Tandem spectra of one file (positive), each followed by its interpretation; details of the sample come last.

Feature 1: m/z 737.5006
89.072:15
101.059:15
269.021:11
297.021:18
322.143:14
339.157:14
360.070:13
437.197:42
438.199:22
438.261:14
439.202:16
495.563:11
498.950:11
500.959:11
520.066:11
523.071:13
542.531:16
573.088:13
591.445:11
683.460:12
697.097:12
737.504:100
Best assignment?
Precursor loses C6H10O4 to 591.445. Small ions: 89.072 C3H9N2O+. Retention time: 6.2 min.

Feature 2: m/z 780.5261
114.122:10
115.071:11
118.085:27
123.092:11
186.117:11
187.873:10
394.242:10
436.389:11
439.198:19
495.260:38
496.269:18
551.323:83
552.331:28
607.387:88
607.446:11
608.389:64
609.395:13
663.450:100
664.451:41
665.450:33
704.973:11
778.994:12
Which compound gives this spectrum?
Small ions: 123.092 C7H11N2+, 118.085 C5H12NO2+. Retention time: 13.0 min.

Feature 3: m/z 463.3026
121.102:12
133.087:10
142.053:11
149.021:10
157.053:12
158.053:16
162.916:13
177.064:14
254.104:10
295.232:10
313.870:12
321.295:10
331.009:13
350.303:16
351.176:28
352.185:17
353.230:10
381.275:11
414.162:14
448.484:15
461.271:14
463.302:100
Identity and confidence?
Best ion formula, uncertain: C25H44NaO6+. Retention time: 9.5 min.

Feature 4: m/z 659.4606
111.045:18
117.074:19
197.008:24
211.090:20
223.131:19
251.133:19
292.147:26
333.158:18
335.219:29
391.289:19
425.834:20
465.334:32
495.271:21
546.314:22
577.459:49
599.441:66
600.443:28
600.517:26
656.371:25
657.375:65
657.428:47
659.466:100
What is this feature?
Precursor loses C2H4O2 to 599.441. Retention time: 9.7 min.

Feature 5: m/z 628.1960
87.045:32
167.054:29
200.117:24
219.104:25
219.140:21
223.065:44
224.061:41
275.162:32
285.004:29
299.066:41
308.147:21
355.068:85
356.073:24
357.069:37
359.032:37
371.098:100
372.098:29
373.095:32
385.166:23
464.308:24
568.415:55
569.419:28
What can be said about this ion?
Small ions: 87.045 C4H7O2+. Retention time: 9.5 min.

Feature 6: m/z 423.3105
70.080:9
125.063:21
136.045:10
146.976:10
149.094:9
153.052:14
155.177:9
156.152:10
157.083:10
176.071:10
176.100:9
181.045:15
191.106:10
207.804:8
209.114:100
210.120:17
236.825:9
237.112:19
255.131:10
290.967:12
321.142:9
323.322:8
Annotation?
Peaks explained: 237.112 C13H17O4+, 191.106 C12H15O2+. Best ion formula, uncertain: C25H43O5+. Much of the strong signal is not assigned to this ion. Retention time: 9.0 min.

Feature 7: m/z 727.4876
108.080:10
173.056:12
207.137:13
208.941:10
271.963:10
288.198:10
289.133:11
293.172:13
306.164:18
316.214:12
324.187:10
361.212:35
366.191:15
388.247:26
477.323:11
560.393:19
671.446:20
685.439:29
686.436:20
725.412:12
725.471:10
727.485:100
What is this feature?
Precursor loses C3H6 to 685.439. Retention time: 9.7 min.

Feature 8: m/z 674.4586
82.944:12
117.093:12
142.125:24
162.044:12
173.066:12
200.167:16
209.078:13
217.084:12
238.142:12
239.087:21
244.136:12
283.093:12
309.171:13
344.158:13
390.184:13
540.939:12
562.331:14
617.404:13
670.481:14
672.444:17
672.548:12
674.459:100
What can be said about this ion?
Best ion formula, uncertain: C39H64NO8+. This spectrum alone may not be enough to confirm it. Retention time: 10.1 min.

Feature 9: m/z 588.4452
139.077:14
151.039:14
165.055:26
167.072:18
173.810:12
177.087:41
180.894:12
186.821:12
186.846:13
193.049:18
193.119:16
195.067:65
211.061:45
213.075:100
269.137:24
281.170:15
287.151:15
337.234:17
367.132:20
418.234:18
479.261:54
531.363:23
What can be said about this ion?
Best ion formula, uncertain: C32H62NO8+. This ion alone may not settle the call. Retention time: 10.2 min.

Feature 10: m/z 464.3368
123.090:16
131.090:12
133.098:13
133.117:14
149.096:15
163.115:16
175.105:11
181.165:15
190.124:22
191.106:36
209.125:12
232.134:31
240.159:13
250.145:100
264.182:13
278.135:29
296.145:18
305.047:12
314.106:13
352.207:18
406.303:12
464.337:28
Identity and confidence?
Peaks explained: 250.145 C14H20NO3+, 191.106 C12H15O2+. Best ion formula, uncertain: C27H46NO5+. Retention time: 9.2 min.

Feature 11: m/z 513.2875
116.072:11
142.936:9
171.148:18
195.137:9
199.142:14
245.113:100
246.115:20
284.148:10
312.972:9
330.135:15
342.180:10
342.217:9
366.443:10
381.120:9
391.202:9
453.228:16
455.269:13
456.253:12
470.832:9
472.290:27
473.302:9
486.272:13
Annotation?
Precursor loses HCN to 486.272. Small ions: 116.072 C5H10NO2+. Retention time: 4.1 min.

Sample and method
Instrument: maXis
Study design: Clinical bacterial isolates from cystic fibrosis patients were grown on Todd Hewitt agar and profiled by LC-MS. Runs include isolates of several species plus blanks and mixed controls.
Run type: blank
Data set: CF Strains Todd Hewitt Agar
MassIVE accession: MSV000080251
